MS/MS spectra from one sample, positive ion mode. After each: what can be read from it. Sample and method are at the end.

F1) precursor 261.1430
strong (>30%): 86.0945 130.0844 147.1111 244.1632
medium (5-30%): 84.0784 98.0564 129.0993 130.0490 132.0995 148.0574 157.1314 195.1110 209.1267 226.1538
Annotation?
Composition C11H21N2O5+; not identified further. This scan alone may not settle the call. Retention time: 0.4 min.

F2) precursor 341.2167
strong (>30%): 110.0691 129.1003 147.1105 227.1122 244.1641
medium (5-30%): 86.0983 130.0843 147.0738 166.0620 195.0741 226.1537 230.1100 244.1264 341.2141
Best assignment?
[M+H]+ of C16H28N4O4; probably prolylprolyllysine, NCCCCC(NC(=O)C1CCCN1C(=O)C1CCCN1)C(=O)O or a near isomer. Retention time: 0.4 min.
Ranked candidates for C16H28N4O4 [M+H]+: prolylprolyllysine, NCCCCC(NC(=O)C1CCCN1C(=O)C1CCCN1)C(=O)O 0.43 | other 0.57

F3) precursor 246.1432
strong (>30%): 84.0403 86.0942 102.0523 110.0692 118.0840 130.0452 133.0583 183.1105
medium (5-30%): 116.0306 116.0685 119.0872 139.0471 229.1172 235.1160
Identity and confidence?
Tentatively Pyroglutamylvaline, CC(C)C(NC(=O)C1CCC(=O)N1)C(=O)O or a related isomer (C10H16N2O4, [M+NH4]+). Some main peaks are unassigned, so the spectrum may be mixed. Retention time: 0.3 min.

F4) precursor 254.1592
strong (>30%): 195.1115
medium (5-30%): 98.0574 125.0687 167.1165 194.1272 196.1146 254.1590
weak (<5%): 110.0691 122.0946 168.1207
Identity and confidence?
Tentatively Verpacamide A, NC(N)=NCCCC1NC(=O)C2CCCN2C1=O or a related isomer (C11H19N5O2, [M+H]+). Retention time: 0.5 min.
Ranked candidates for C11H19N5O2 [M+H]+: Verpacamide A, NC(N)=NCCCC1NC(=O)C2CCCN2C1=O 0.68 | other 0.32

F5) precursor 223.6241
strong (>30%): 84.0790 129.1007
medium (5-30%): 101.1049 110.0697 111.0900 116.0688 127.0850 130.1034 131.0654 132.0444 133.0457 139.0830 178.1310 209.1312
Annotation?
Unassigned. Retention time: 0.5 min.

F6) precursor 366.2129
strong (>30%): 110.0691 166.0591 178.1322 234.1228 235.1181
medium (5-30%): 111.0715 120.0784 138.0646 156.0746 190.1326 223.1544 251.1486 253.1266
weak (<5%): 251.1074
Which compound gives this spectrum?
Likely formula C17H27N5O4 ([M+H]+, ion C17H28N5O4+). Retention time: 0.5 min.
Ranked candidates for C17H27N5O4 [M+H]+: CC(C)CC(N)C(=O)NC(Cc1cnc[nH]1)C(=O)N1CCCC1C(=O)O 0.47 | CCC(C)C(N)C(=O)NC(Cc1cnc[nH]1)C(=O)N1CCCC1C(=O)O 0.11 | other 0.42

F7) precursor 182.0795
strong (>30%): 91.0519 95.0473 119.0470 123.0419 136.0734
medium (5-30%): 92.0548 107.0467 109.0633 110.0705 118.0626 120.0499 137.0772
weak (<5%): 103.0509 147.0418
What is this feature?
Tentative composition C9H12NO3+. This scan alone may not settle the call. Some main peaks are unassigned, so the spectrum may be mixed. Retention time: 0.3 min.

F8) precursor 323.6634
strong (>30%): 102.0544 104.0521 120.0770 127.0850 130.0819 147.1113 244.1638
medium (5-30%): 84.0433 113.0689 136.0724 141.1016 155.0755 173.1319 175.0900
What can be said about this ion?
Low-mass fragments fit 102.0544 C4H8NO2+. Retention time: 0.5 min.

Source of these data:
Organism or sample type: Staphylococcus aureus
MS platform: impact
Method: positive polarity, MS2
Strain: LAC
Time: 2.5 h
Medium: CA-MHB
Project: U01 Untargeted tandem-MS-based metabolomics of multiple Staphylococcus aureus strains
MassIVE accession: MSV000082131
